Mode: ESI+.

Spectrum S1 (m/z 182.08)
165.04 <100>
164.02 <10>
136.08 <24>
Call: Tentative composition C9H12NO3+. A better scan would help confirm this. Eluted at 11.5 min. Collision energy 35.

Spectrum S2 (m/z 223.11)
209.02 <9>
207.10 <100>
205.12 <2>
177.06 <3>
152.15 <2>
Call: Tentative composition C11H15N2O3+. Another ion of the same compound would help confirm this. Eluted at 11.8 min. Collision energy 35.

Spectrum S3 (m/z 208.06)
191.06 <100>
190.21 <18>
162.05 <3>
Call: Tentative composition C10H11ClN3+. A better scan would help confirm this. Eluted at 12.2 min. Collision energy 35.

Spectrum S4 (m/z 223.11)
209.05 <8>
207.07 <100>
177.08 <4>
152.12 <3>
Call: Tentative composition C11H15N2O3+. Another ion of the same compound would help confirm this. Eluted at 11.6 min. Collision energy 35.

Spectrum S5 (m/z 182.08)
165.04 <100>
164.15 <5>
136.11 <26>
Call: The ion is C9H12NO3+. Eluted at 11.8 min. Collision energy 35.

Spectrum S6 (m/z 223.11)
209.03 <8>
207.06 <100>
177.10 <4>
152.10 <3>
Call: Tentative composition C11H15N2O3+. Another ion of the same compound would help confirm this. Eluted at 11.8 min. Collision energy 35.

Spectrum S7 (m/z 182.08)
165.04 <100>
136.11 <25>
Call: The ion is C9H12NO3+. A better scan would help confirm this. Eluted at 11.8 min. Collision energy 35.

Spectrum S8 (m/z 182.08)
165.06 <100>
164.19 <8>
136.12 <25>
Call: Tentative composition C9H12NO3+. A better scan would help confirm this. Eluted at 11.7 min. Collision energy 35.

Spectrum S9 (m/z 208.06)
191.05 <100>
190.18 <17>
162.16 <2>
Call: Tentative composition C10H11ClN3+. A better scan would help confirm this. Eluted at 12.0 min. Collision energy 35.

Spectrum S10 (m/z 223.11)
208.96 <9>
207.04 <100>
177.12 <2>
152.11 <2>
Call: Tentative composition C11H15N2O3+. Another ion of the same compound would help confirm this. Eluted at 11.6 min. Collision energy 35.

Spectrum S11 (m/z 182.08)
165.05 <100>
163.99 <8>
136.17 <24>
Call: The ion is C9H12NO3+. A better scan would help confirm this. Eluted at 11.6 min. Collision energy 35.

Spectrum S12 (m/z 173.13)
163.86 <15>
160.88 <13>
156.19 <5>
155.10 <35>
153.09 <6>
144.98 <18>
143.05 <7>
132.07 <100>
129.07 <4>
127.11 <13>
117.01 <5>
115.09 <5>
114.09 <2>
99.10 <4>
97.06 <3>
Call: Tentative composition C8H17N2O2+. Another ion of the same compound would help confirm this. Eluted at 12.1 min. Collision energy 35.

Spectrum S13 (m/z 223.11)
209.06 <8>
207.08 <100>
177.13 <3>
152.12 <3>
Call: Tentative composition C11H15N2O3+. Another ion of the same compound would help confirm this. Eluted at 11.5 min. Collision energy 35.

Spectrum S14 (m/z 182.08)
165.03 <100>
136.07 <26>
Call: Tentative composition C9H12NO3+. A better scan would help confirm this. Eluted at 11.8 min. Collision energy 35.

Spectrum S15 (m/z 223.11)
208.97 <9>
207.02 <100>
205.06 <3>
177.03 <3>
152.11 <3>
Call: Tentative composition C11H15N2O3+. Another ion of the same compound would help confirm this. Eluted at 11.7 min. Collision energy 35.

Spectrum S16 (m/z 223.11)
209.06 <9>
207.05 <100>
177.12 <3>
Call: Tentative composition C11H15N2O3+. Another ion of the same compound would help confirm this. Eluted at 11.7 min. Collision energy 35.

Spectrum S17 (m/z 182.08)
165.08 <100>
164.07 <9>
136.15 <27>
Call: Tentative composition C9H12NO3+. Eluted at 11.6 min. Collision energy 35.

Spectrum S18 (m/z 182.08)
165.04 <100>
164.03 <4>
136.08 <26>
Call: The ion is C9H12NO3+. A better scan would help confirm this. Eluted at 11.7 min. Collision energy 35.

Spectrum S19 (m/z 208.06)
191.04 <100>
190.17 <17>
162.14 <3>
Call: Tentative composition C10H11ClN3+. A better scan would help confirm this. Eluted at 12.1 min. Collision energy 35.

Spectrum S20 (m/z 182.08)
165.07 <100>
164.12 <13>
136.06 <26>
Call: Tentative composition C9H12NO3+. A better scan would help confirm this. Eluted at 11.6 min. Collision energy 35.

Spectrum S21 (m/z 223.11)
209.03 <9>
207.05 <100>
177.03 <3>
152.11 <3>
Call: Tentative composition C11H15N2O3+. Another ion of the same compound would help confirm this. Eluted at 11.7 min. Collision energy 35.

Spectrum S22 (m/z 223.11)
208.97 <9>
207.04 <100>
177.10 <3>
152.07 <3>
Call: Tentative composition C11H15N2O3+. Another ion of the same compound would help confirm this. Eluted at 11.7 min. Collision energy 35.

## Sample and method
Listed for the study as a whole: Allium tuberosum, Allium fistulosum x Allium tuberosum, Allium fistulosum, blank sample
Mass spectrometer: LTQ-FT (Thermo Fisher Scientific)
This injection: cultivar: Kinumidori; organism: Allium tuberosum; tissue: leaf
Study: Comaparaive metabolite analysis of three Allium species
